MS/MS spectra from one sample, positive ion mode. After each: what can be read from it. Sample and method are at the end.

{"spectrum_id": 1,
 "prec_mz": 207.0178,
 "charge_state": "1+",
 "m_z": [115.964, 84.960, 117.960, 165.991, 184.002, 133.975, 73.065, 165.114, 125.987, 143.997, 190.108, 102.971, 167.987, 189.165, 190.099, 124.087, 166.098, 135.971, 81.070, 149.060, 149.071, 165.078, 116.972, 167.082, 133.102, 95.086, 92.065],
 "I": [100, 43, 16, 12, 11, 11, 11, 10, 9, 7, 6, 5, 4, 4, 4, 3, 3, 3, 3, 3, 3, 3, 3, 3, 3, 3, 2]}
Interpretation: Likely inorganic or metal-containing ion. This scan alone may not settle the call. Elutes at 5.8 min.

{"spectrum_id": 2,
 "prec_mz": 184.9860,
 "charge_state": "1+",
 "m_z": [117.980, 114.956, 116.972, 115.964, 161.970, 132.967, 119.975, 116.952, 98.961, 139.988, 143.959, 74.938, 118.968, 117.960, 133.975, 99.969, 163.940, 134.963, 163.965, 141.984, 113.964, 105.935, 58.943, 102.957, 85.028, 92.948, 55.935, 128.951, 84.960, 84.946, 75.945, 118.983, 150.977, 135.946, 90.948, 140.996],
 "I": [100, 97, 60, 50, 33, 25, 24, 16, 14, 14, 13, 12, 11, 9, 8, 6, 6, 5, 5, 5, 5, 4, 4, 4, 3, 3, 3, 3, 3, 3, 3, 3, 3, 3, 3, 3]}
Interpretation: Likely inorganic or metal-containing ion. Elutes at 5.8 min.

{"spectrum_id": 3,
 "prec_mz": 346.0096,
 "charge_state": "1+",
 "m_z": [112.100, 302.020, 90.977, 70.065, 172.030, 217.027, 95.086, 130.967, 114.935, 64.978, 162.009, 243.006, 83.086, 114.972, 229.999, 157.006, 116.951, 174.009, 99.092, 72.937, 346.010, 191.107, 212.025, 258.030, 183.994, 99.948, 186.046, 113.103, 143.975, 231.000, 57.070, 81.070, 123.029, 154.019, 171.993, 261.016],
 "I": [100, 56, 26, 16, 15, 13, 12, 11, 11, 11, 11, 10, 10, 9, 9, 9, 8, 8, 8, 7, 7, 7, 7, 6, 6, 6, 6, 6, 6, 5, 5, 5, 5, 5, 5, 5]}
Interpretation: Reads as iron adduct ion (FeC10H14N2O8+). Elutes at 5.8 min.

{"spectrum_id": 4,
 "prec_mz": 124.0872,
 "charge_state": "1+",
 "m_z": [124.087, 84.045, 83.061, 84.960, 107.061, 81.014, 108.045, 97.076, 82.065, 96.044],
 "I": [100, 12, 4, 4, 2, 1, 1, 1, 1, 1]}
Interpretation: Tentative composition C6H10N3+. Elutes at 6.0 min.

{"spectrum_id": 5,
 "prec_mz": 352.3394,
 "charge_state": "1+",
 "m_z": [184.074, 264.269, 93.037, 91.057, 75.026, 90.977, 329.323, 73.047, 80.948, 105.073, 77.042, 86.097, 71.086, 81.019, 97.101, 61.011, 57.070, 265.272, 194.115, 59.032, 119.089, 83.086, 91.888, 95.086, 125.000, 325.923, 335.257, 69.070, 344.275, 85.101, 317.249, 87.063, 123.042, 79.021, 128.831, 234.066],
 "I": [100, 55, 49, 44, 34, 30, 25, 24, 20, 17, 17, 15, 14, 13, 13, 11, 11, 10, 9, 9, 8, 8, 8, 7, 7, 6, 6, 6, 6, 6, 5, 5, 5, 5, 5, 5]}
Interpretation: Small ions: 97.101 C7H13+, 95.086 C7H11+, 86.097 C5H12N+, 85.101 C6H13+, 83.086 C6H11+, 71.086 C5H11+, 69.070 C5H9+, 57.070 C4H9+. Elutes at 6.0 min.

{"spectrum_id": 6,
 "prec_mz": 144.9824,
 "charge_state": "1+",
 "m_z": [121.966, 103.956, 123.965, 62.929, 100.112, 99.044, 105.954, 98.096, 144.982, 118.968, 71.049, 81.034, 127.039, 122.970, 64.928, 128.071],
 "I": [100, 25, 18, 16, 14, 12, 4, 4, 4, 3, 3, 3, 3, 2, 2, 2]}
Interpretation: Likely inorganic or metal-containing ion. Elutes at 6.0 min.

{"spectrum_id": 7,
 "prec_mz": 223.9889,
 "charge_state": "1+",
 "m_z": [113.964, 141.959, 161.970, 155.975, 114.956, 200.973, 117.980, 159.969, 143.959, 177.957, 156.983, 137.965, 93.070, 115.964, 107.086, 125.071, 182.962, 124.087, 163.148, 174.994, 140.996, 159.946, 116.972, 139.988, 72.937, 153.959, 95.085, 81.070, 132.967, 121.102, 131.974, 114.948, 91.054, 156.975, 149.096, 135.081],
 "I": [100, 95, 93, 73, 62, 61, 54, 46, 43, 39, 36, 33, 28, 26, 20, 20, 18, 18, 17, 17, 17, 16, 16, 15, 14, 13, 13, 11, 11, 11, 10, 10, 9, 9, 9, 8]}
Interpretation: Likely inorganic or metal-containing ion. Elutes at 6.0 min.

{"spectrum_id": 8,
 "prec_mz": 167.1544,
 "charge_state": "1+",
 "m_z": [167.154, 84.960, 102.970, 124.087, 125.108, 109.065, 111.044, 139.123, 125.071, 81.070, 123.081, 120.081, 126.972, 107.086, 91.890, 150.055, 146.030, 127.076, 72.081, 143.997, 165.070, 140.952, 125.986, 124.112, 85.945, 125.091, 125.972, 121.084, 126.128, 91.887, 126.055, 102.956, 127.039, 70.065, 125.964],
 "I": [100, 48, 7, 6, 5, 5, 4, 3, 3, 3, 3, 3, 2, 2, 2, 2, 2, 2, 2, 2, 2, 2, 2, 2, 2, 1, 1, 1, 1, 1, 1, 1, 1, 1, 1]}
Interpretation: Tentative composition C10H19N2+. This spectrum alone may not be enough to confirm it. Elutes at 6.0 min.

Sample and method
Source: Homo sapiens
Instrument: Q Exactive
Study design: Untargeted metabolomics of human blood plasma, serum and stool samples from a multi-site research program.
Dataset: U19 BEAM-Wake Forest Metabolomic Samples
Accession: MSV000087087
